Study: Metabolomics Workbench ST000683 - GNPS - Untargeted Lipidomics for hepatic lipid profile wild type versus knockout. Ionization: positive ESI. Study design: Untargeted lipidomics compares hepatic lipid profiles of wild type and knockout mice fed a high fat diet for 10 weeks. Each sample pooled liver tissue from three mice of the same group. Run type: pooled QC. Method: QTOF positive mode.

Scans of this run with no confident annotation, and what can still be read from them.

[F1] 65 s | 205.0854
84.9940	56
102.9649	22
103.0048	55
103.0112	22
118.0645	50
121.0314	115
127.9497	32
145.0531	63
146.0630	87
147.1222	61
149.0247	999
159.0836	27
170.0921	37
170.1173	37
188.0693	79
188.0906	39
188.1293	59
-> The ion is C12H13O3+. A better scan would help confirm this.

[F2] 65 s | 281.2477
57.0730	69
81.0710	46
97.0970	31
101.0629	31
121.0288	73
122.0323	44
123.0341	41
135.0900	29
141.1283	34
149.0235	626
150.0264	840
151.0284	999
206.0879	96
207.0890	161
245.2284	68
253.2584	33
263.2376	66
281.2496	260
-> Best ion formula, uncertain: C18H33O2+. This ion alone may not settle the call. Much of the strong signal is not assigned to this ion.

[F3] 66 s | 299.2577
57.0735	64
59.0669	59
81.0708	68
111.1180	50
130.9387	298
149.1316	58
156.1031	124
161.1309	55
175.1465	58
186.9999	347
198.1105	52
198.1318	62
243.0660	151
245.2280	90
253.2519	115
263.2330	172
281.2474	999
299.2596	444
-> Likely formula C18H34O3 ([M+H]+, ion C18H35O3+). A better scan would help confirm this. Estimated probability 0.71.
Possible structures for C18H34O3 [M+H]+ (probability): 10-Oxooctadecanoic acid, CCCCCCCCC(=O)CCCCCCCCC(=O)O 10%; 12-Oxooctadecanoic acid, CCCCCCC(=O)CCCCCCCCCCC(=O)O 6%; 4-Oxooctadecanoic acid, CCCCCCCCCCCCCCC(=O)CCC(=O)O 3%; something else 81%

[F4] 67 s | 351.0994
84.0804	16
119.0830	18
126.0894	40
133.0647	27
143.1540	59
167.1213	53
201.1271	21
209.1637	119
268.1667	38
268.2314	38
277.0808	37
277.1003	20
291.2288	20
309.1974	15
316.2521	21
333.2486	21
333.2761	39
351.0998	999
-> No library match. Formula: undetermined. Mass differences fit C2H2O3 to 277.1003. Small ions: 143.1540 C8H19N2+, 84.0804 C5H10N+.

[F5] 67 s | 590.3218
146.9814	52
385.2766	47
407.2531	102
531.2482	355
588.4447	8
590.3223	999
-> Fragment formulas: 531.2482 C27H41NaO7P+, 146.9814 C2H5NaO4P+. A weak lead: LPC 22:6, C30H50NO7P, [M+Na]+. Estimated probability 0.64.

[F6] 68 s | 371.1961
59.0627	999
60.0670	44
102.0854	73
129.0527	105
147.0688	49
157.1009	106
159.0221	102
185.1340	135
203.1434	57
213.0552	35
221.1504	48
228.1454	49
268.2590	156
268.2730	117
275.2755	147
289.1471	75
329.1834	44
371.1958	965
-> The ion is C21H27N2O4+. This ion alone may not settle the call.

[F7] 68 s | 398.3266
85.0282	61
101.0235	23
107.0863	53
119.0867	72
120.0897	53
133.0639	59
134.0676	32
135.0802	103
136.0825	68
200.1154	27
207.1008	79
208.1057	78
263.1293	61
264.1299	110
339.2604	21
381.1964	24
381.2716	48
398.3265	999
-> Fragment formulas: 207.1008 C12H15O3+, 135.0802 C9H11O+, 133.0639 C9H9O+, 119.0867 C9H11+, 107.0863 C8H11+, 85.0282 C4H5O2+. Best ion formula, uncertain: C23H44NO4+.

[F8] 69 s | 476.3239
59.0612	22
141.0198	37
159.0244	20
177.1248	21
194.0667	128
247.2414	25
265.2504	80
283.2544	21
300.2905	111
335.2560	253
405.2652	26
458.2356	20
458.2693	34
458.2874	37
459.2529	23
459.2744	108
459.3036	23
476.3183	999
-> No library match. Formula: undetermined. Mass differences fit C6H8O6 to 300.2905. Small ions: 59.0612 C2H7N2+.

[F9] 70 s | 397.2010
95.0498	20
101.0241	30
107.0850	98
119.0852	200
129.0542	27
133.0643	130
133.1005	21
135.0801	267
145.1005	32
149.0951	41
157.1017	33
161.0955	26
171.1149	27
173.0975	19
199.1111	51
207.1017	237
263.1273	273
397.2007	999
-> Assigned ions: 263.1273 C15H19O4+, 207.1017 C12H15O3+, 135.0801 C9H11O+, 119.0852 C9H11+. Best ion formula, uncertain: C24H29O5+. Estimated probability 0.58.
Possible structures for C24H30O6 [M+H-H2O]+ (probability): Dimethyldibenzylidene sorbitol, Cc1ccc(C2OC3COC(c4ccc(C)c(C)c4)OC3C(C(O)CO)O2)cc1C 10%; Cc1cc(C)cc(C2OC3COC(c4cc(C)cc(C)c4)OC3C(C(O)CO)O2)c1 3%; something else 87%

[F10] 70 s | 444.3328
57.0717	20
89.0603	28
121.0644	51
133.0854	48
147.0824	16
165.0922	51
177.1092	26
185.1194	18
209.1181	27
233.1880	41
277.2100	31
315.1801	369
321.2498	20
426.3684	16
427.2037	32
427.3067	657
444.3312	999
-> Likely CC(C)(C)CC(C)(C)c1ccc(OCCOCCOCCOCCOCCO)cc1 (C24H42O6, [M+NH4]+). Likely class: Benzene and substituted derivatives. Estimated probability 0.77.
Possible structures for C24H42O6 [M+NH4]+ (probability): CC(C)(C)CC(C)(C)c1ccc(OCCOCCOCCOCCOCCO)cc1 77%; something else 23%

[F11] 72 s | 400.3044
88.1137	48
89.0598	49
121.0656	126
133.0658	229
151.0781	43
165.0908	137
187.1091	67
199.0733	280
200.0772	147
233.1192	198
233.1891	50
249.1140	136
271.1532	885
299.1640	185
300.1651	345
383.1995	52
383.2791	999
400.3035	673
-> Peaks explained: 383.2791 C22H39O5+, 271.1532 C14H23O5+, 165.0908 C10H13O2+, 133.0658 C9H9O+, 121.0656 C8H9O+. [M+NH4]+ of C22H38O5; best candidate, uncertain: Triton X-45(n=4), CC(C)(C)CC(C)(C)c1ccc(OCCOCCOCCOCCO)cc1. Estimated probability 0.59.
Possible structures for C22H38O5 [M+NH4]+ (probability): Triton X-45(n=4), CC(C)(C)CC(C)(C)c1ccc(OCCOCCOCCOCCO)cc1 59%; something else 41%

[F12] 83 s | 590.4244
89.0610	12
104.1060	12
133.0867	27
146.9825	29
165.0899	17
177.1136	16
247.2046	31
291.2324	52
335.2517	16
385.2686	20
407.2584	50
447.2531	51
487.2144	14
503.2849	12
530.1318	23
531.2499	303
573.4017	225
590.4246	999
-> The ion is C31H60NO9+. A better scan would help confirm this.

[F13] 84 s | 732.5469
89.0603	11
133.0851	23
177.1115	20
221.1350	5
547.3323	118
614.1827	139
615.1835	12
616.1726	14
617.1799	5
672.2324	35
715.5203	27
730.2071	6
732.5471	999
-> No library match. Formula: undetermined. Mass differences fit NH3 to 715.5203. Small ions: 89.0603 C4H9O2+.

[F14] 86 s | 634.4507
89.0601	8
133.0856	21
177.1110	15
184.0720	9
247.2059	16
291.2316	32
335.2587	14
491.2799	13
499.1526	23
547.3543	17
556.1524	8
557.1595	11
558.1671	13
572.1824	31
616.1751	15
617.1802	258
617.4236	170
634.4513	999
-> Fragment formulas: 617.4236 C33H61O10+, 291.2316 C19H31O2+, 247.2059 C17H27O+, 133.0856 C6H13O3+. The ion is C33H64NO10+.

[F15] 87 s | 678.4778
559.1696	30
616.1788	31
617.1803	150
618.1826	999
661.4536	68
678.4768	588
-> Best ion formula, uncertain: C35H68NO11+. Much of the strong signal is not assigned to this ion.
